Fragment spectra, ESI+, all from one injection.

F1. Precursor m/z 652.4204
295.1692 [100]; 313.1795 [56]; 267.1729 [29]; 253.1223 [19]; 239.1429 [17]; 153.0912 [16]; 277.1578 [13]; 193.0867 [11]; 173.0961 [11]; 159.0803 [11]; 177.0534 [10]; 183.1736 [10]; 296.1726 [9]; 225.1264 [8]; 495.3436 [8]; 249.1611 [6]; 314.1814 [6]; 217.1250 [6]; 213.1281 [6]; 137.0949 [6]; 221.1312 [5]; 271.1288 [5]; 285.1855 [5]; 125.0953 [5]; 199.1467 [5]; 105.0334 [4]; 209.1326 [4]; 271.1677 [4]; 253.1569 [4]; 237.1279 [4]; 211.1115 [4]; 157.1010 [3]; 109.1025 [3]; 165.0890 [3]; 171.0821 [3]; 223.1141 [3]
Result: Ranked ion formulas (unconfirmed): C32H63NO10P+ (97% of fragment height). Retention time: 15.0 min.

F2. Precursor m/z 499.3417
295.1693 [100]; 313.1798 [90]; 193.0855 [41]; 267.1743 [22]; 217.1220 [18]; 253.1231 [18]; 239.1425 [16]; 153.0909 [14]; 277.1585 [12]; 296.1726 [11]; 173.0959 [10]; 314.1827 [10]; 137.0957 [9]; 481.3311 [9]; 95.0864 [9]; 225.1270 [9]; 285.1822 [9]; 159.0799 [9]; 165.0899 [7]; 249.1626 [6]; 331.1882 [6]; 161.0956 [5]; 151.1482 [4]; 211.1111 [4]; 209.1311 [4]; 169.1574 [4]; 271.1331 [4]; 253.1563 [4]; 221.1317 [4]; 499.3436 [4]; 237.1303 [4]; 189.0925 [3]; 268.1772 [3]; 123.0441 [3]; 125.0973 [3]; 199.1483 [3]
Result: Tentative composition C31H47O5+. Estimated probability 0.89. Retention time: 15.0 min.
Peak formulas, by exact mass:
- 95.0864: C7H11+
- 137.0957: C9H13O+
- 151.1482: C11H19+
- 153.0909: C9H13O2+
- 159.0799: C11H11O+
- 161.0956: C11H13O+
- 165.0899: C10H13O2+
- 173.0959: C12H13O+
- 193.0855: C11H13O3+
- 209.1311: C16H17+
- 211.1111: C15H15O+
- 217.1220: C14H17O2+
- 225.1270: C16H17O+
- 239.1425: C17H19O+
- 249.1626: C19H21+
- 253.1231: C17H17O2+
- 267.1743: C19H23O+
- 295.1693: C20H23O2+
- 313.1798: C20H25O3+ (C11H22O2 lost)
- 331.1882: C20H27O4+ (C11H20O lost)
- 481.3311: C31H45O4+ (H2O lost)
- 499.3436: precursor

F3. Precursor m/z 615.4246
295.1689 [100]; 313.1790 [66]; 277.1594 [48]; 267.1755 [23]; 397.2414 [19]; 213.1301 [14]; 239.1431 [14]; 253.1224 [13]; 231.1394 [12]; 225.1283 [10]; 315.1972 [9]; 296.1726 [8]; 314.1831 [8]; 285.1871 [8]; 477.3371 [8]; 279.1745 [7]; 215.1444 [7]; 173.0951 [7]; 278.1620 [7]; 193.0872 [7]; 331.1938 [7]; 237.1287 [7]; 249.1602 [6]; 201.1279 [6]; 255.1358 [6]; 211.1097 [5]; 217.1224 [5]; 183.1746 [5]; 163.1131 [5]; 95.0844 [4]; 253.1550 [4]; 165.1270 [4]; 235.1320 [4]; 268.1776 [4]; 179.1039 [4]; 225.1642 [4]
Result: Tentative composition C37H59O7+. Estimated probability 0.84. Retention time: 15.2 min.
Peak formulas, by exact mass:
- 95.0844: C7H11+
- 165.1270: C11H17O+
- 173.0951: C12H13O+
- 183.1746: C12H23O+
- 193.0872: C11H13O3+
- 201.1279: C14H17O+
- 215.1444: C15H19O+
- 217.1224: C14H17O2+
- 225.1283: C16H17O+
- 225.1642: C17H21+
- 231.1394: C15H19O2+
- 235.1320: C14H19O3+
- 237.1287: C17H17O+
- 239.1431: C17H19O+
- 253.1224: C17H17O2+
- 267.1755: C19H23O+
- 277.1594: C20H21O+
- 279.1745: C20H23O+
- 285.1871: C19H25O2+
- 295.1689: C20H23O2+
- 313.1790: C20H25O3+
- 315.1972: C20H27O3+

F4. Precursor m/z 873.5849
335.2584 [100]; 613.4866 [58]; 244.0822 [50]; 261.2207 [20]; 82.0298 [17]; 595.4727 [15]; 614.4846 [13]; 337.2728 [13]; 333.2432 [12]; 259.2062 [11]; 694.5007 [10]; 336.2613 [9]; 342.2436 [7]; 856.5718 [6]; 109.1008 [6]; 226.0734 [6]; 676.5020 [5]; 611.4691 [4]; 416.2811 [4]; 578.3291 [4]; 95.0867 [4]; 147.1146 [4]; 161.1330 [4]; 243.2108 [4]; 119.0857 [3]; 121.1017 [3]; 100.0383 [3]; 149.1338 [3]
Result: Probably PI O-38:4, C47H85O12P, as [M+H]+. Estimated probability 0.72. Retention time: 15.5 min.
Peak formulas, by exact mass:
- 109.1008: C8H13+
- 259.2062: C18H27O+
- 261.2207: C18H29O+
- 333.2432: C21H33O3+
- 335.2584: C21H35O3+
- 337.2728: C21H37O3+
- 595.4727: C32H68O7P+
- 613.4866: C39H65O5+
- 614.4846: C39H67O3P+•
- 694.5007: C40H70O9+•

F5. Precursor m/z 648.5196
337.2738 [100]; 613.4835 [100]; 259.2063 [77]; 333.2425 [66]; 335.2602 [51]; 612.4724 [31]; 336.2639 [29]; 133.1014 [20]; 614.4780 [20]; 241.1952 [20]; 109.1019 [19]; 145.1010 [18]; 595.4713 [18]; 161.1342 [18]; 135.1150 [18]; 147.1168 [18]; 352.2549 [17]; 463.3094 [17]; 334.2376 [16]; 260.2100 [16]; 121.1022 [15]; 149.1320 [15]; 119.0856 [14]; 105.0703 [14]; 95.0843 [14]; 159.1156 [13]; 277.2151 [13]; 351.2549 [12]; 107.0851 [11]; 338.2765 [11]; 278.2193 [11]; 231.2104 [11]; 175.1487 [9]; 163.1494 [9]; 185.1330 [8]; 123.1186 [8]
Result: Tentative composition C39H70NO6+. Estimated probability 0.78. Retention time: 15.9 min.
Peak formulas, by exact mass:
- 95.0843: C7H11+
- 105.0703: C8H9+
- 107.0851: C8H11+
- 109.1019: C8H13+
- 119.0856: C9H11+
- 121.1022: C9H13+
- 133.1014: C10H13+
- 145.1010: C11H13+
- 147.1168: C11H15+
- 149.1320: C11H17+
- 159.1156: C12H15+
- 163.1494: C12H19+
- 175.1487: C13H19+
- 185.1330: C14H17+
- 231.2104: C17H27+
- 241.1952: C18H25+
- 259.2063: C18H27O+
- 277.2151: C18H29O2+
- 333.2425: C21H33O3+
- 334.2376: C20H32NO3+
- 336.2639: C21H36O3+•
- 337.2738: C21H37O3+
- 351.2549: C21H35O4+
- 595.4713: C39H63O4+ (2 H2O + NH3 lost)
- 612.4724: C39H64O5+•
- 613.4835: C39H65O5+ (H2O + NH3 lost)
- 614.4780: C38H64NO5+ (CH6O lost)

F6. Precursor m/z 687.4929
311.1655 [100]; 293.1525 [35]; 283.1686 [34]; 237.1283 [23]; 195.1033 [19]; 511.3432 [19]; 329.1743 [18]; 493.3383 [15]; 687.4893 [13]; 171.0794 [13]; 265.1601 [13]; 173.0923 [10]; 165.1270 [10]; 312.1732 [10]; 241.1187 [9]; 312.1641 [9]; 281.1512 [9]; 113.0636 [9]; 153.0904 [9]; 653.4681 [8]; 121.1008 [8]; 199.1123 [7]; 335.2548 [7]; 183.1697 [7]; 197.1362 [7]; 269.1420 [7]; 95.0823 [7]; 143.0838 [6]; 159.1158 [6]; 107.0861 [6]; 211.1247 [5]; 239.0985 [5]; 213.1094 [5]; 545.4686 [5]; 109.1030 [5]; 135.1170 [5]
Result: By mass alone: 121.1008 C9H13+, 107.0861 C8H11+. Retention time: 15.1 min.

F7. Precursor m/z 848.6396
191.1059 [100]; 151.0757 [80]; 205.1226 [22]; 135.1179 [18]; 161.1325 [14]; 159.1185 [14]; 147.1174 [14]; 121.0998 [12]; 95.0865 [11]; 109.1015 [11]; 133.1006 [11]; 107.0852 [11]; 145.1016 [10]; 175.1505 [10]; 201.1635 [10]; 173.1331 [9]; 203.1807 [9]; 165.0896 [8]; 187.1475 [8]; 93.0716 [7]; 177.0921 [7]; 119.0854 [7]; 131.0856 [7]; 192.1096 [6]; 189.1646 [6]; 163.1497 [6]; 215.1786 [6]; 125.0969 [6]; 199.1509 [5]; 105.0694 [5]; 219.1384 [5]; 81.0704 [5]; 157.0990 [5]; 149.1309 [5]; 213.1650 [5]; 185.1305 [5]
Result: By mass alone: 173.1331 C13H17+, 161.1325 C12H17+, 147.1174 C11H15+, 145.1016 C11H13+, 135.1179 C10H15+, 131.0856 C10H11+, 125.0969 C8H13O+, 119.0854 C9H11+, 109.1015 C8H13+, 107.0852 C8H11+, 105.0694 C8H9+, 95.0865 C7H11+. Retention time: 15.8 min.

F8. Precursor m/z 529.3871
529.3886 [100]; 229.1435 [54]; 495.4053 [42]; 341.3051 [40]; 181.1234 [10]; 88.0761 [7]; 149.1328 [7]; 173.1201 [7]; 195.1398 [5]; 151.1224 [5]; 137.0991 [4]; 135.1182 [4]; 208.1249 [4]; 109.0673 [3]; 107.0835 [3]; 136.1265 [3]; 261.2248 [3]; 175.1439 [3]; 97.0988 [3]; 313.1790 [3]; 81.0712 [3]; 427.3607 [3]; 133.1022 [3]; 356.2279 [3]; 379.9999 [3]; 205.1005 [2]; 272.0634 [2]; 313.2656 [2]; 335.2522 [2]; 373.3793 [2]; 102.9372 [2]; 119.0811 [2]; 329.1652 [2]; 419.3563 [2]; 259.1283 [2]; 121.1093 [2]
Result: By mass alone: 149.1328 C11H17+, 133.1022 C10H13+, 88.0761 C4H10NO+. Retention time: 15.4 min.

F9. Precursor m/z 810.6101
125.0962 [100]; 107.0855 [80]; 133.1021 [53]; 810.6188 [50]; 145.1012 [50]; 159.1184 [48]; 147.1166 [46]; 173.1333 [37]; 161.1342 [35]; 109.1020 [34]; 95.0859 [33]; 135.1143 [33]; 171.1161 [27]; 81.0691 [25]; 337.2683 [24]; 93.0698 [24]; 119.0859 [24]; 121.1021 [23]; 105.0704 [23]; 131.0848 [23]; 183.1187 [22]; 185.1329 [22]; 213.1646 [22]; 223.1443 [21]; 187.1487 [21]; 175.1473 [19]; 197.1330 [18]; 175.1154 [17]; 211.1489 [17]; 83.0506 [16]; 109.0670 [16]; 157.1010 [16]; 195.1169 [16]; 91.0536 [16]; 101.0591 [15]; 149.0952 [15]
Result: By mass alone: 173.1333 C13H17+, 157.1010 C12H13+, 147.1166 C11H15+, 145.1012 C11H13+, 133.1021 C10H13+, 121.1021 C9H13+, 119.0859 C9H11+, 109.1020 C8H13+, 107.0855 C8H11+, 105.0704 C8H9+, 95.0859 C7H11+, 93.0698 C7H9+. Retention time: 15.3 min.

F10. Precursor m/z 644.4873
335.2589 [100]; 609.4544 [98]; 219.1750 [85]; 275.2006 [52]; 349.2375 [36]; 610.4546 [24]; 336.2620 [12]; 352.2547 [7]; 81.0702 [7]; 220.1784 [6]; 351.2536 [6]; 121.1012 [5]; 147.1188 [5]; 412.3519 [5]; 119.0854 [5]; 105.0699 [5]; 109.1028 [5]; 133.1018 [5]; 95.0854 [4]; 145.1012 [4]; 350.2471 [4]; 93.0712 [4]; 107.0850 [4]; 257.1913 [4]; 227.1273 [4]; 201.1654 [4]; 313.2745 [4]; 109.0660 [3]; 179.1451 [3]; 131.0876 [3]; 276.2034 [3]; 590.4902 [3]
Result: Likely formula C39H62O6 ([M+NH4]+, ion C39H66NO6+). Estimated probability 0.77. Retention time: 15.4 min.
Peak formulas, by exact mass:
- 81.0702: C6H9+
- 95.0854: C7H11+
- 105.0699: C8H9+
- 107.0850: C8H11+
- 119.0854: C9H11+
- 121.1012: C9H13+
- 133.1018: C10H13+
- 145.1012: C11H13+
- 219.1750: C15H23O+
- 275.2006: C18H27O2+
- 335.2589: C21H35O3+
- 349.2375: C21H33O4+
- 350.2471: C24H32NO+
- 351.2536: C21H35O4+
- 609.4544: C39H61O5+ (H2O + NH3 lost)
- 610.4546: C39H62O5+•
Chance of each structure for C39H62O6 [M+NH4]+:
- CCC=CCC=CCC=CCCCCCCCC(=O)OCC(CO)OC(=O)CCCCCCCC1C=CC(=O)C1CC=CCC (in silico), p=0.05
- CCC=CCC=CCC=CCCCCCCCC(=O)OC(CO)COC(=O)CCCCCCCC1C=CC(=O)C1CC=CCC (in silico), p=0.04
- CCC=CCC=CCC=CCCCCCCCC(=O)OCC(O)COC(=O)CCCCCCCC1C=CC(=O)C1CC=CCC (in silico), p=0.03
- something else, p=0.88

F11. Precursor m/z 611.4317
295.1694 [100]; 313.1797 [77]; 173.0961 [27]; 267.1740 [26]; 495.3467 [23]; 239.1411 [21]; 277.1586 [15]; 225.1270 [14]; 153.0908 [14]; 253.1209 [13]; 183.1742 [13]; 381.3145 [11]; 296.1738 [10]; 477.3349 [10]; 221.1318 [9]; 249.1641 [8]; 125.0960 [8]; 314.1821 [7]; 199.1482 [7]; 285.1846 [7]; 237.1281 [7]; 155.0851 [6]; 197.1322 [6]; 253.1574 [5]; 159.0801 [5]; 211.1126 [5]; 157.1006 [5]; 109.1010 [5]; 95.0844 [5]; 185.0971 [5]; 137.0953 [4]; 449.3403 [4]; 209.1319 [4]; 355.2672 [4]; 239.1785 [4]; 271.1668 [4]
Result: By mass alone: 155.0851 C12H11+, 109.1010 C8H13+. Ranked ion formulas (unconfirmed): C38H59O6+ (93% of fragment height). Retention time: 15.0 min.

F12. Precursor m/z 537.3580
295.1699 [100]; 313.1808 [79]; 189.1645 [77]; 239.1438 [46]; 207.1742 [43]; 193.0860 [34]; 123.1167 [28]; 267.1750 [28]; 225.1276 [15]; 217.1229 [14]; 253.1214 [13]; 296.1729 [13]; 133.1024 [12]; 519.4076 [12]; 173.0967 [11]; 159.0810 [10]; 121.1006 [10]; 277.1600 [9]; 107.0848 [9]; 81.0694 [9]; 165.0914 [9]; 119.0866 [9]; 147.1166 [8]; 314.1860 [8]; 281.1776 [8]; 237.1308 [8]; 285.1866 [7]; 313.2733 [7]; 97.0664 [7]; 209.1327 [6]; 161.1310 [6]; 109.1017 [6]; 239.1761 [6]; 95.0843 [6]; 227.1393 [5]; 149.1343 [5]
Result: By mass alone: 147.1166 C11H15+, 133.1024 C10H13+, 123.1167 C9H15+, 119.0866 C9H11+, 109.1017 C8H13+. Ranked ion formulas (unconfirmed): C34H49O5+ (93% of fragment height). Retention time: 15.2 min.

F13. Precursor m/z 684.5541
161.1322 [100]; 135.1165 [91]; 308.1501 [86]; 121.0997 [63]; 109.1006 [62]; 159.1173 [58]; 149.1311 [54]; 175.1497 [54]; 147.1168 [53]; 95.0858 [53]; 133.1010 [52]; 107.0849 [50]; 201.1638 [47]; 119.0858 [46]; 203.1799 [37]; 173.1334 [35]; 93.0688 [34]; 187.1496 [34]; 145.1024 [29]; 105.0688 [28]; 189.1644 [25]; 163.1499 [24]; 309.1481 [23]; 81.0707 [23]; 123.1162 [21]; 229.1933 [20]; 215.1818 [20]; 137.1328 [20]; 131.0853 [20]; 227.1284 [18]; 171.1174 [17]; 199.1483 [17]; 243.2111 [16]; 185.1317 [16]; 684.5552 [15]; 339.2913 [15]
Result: By mass alone: 173.1334 C13H17+, 171.1174 C13H15+, 161.1322 C12H17+, 159.1173 C12H15+, 147.1168 C11H15+, 145.1024 C11H13+, 137.1328 C10H17+, 135.1165 C10H15+, 133.1010 C10H13+, 131.0853 C10H11+, 119.0858 C9H11+, 95.0858 C7H11+, 81.0707 C6H9+. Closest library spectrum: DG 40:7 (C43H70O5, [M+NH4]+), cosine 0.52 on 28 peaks; too weak to name it. Retention time: 15.9 min.

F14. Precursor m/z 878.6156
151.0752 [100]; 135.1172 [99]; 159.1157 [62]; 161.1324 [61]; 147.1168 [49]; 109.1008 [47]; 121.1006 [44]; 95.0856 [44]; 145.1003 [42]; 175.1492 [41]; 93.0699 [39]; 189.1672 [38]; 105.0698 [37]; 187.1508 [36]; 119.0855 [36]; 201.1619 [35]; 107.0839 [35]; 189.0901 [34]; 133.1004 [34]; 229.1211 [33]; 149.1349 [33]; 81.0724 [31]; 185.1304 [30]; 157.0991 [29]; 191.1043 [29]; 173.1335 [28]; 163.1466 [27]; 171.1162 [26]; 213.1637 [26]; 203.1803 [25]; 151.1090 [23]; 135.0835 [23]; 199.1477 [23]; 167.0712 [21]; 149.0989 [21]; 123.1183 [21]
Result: By mass alone: 173.1335 C13H17+, 161.1324 C12H17+, 147.1168 C11H15+, 135.1172 C10H15+, 119.0855 C9H11+, 109.1008 C8H13+, 105.0698 C8H9+, 95.0856 C7H11+, 93.0699 C7H9+. Retention time: 15.2 min.

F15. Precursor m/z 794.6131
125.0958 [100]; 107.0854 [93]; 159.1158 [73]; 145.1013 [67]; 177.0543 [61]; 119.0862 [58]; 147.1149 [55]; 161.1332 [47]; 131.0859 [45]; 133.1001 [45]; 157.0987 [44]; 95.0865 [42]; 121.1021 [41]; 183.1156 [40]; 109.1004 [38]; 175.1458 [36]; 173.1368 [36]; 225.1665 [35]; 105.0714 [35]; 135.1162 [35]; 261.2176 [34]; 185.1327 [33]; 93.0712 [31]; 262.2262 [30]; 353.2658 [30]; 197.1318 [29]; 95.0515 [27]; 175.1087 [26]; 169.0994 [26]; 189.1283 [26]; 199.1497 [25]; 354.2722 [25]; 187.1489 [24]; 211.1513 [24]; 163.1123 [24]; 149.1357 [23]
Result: By mass alone: 161.1332 C12H17+, 145.1013 C11H13+, 131.0859 C10H11+, 121.1021 C9H13+, 119.0862 C9H11+, 107.0854 C8H11+, 95.0865 C7H11+. Retention time: 15.4 min.

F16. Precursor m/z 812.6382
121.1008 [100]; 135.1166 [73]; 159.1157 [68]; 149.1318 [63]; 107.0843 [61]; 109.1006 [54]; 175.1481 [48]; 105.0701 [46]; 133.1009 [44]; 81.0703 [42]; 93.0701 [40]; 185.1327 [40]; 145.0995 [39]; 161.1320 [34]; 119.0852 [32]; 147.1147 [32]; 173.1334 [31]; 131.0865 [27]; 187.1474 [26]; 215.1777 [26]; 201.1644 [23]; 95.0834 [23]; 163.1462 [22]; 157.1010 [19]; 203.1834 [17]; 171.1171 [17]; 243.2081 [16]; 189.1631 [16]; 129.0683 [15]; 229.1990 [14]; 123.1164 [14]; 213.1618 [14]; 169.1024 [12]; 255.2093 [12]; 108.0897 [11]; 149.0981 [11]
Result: Tentative composition C50H86NO7+. Estimated probability 0.75. Retention time: 15.1 min.
Peak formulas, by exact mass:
- 81.0703: C6H9+
- 93.0701: C7H9+
- 105.0701: C8H9+
- 107.0843: C8H11+
- 109.1006: C8H13+
- 119.0852: C9H11+
- 121.1008: C9H13+
- 123.1164: C9H15+
- 131.0865: C10H11+
- 133.1009: C10H13+
- 135.1166: C10H15+
- 149.1318: C11H17+
- 157.1010: C12H13+
- 159.1157: C12H15+
- 161.1320: C12H17+
- 169.1024: C13H13+
- 171.1171: C13H15+
- 173.1334: C13H17+
- 175.1481: C13H19+
- 185.1327: C14H17+
- 187.1474: C14H19+
- 189.1631: C14H21+
- 201.1644: C15H21+
- 215.1777: C16H23+
- 255.2093: C19H27+

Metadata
Organism: Euphorbia cyparissias
Instrument: Maxis II q-TOF
Preparation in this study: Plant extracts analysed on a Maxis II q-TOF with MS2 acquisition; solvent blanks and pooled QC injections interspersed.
Project: Various plant parts
Accession: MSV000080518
